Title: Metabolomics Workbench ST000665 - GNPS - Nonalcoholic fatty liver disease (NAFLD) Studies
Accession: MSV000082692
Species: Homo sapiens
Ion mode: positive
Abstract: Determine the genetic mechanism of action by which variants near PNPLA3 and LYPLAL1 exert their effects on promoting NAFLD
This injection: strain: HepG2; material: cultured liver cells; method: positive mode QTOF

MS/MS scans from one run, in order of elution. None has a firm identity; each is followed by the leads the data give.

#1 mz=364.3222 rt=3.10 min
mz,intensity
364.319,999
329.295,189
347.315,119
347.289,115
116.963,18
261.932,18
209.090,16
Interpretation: Tentative composition C23H42NO2+.

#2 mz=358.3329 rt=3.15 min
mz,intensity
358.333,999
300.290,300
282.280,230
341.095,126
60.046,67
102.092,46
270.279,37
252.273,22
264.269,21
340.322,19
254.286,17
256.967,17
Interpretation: Tentatively the lipid Cer 21:0;O2 (C21H43NO3, [M+H]+). The call may need more than this one scan.
Peaks: 102.092 C5H12NO+; 254.286 C17H36N+; 264.269 C18H34N+; 270.279 C17H36NO+; 282.280 C18H36NO+; 300.290 C18H38NO2+; 340.322 C21H42NO2+; 358.333 C21H44NO3+ precursor

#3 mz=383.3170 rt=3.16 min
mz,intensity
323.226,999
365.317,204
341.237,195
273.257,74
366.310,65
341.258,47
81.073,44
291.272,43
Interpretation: The ion is C23H43O4+. This scan alone may not settle the call.
